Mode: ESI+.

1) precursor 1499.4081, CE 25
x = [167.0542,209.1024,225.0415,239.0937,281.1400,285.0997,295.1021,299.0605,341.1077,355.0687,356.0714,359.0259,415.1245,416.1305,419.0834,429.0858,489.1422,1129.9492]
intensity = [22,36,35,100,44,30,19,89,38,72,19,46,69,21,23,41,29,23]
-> Reads as siloxane background ion. (p = 0.95). RT 27.2 min.

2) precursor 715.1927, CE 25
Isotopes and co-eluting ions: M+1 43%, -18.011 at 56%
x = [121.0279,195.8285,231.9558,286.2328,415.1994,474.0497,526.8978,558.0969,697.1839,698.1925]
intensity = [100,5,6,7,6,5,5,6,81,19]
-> Formula candidates: C28H40KN2O17+ (71% of fragment height). RT 29.6 min.

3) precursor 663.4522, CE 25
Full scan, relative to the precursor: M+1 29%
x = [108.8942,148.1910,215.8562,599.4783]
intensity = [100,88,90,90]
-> The ion is C42H64O4P+. This scan alone may not settle the call. Much of the strong signal is not assigned to this ion. RT 31.3 min.

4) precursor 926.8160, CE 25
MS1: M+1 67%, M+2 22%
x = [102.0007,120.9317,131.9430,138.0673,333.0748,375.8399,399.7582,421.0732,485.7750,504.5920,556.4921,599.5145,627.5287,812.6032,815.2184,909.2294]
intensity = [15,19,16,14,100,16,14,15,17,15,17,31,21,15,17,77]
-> Best ion formula, uncertain: C59H108NO6+. Much of the strong signal is not assigned to this ion. RT 27.1 min.

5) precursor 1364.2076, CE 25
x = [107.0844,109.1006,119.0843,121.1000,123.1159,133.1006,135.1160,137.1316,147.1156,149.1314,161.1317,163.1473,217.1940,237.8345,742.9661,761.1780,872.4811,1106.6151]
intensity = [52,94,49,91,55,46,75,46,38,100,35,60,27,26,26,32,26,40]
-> No annotation. RT 29.1 min.

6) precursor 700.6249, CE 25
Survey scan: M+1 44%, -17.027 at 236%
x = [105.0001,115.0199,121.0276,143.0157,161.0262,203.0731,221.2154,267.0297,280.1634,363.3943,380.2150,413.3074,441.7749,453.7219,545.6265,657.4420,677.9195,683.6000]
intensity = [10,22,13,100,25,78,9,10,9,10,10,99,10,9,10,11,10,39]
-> Best ion formula, uncertain: C42H86NO4S+. This ion alone may not settle the call. (p = 0.76). RT 27.3 min.
Peak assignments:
  105.0001: C3H5O2S+
  115.0199: C5H7OS+
  121.0276: C7H5O2+
  143.0157: C6H7O2S+
  161.0262: C6H9O3S+
  203.0731: C9H15O3S+

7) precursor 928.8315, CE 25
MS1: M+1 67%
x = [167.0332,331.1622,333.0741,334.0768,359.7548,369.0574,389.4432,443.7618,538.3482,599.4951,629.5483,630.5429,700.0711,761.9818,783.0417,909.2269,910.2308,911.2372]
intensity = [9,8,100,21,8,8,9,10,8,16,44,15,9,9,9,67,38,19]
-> The ion is C59H110NO6+. This scan alone may not settle the call. RT 27.5 min.

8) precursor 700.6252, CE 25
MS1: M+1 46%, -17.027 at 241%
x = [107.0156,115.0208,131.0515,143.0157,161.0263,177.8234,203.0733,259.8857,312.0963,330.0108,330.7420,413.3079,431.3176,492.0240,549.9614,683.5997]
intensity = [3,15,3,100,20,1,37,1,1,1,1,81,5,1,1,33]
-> Best ion formula, uncertain: C42H86NO4S+. This ion alone may not settle the call. (p = 0.73). RT 26.4 min.
Peak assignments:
  115.0208: C5H7OS+
  143.0157: C6H7O2S+
  161.0263: C6H9O3S+
  203.0733: C9H15O3S+
  431.3176: C24H47O4S+

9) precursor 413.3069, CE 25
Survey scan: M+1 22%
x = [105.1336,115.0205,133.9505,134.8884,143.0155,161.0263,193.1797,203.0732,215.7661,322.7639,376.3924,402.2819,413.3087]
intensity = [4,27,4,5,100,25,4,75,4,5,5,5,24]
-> Best ion formula, uncertain: C24H45O3S+. May be an in-source fragment. (p = 0.75). RT 27.3 min.
Peak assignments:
  115.0205: C5H7OS+
  143.0155: C6H7O2S+
  161.0263: C6H9O3S+
  203.0732: C9H15O3S+
  413.3087: C24H45O3S+ precursor

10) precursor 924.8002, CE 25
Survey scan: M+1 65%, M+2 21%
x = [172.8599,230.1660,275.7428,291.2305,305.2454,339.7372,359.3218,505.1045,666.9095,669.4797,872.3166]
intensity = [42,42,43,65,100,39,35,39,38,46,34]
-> Best ion formula, uncertain: C59H106NO6+. RT 26.5 min.

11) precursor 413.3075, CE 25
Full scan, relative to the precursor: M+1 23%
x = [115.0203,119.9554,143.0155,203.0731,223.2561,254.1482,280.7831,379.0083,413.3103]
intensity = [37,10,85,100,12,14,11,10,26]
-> Best ion formula, uncertain: C24H45O3S+. May be an in-source fragment. (p = 0.76). RT 29.8 min.
Peak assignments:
  115.0203: C5H7OS+
  143.0155: C6H7O2S+
  203.0731: C9H15O3S+
  413.3103: C24H45O3S+ precursor

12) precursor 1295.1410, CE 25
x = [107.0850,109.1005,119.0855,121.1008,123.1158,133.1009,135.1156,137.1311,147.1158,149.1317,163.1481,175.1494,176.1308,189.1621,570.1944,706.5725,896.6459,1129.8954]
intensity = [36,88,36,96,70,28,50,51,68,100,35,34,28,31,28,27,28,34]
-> Not annotated. RT 28.7 min.

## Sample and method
Species: Hevea spruceana
Instrument: Thermo LTQ XL
Material: latex
Method: positive mode, reversed phase C18
Run details: sample source: Latex; species: H. spruceana; chromatography: Reversed phase; CERI L-column3 C18 Metal-Free column (100 x 2mm, 2µm)
Data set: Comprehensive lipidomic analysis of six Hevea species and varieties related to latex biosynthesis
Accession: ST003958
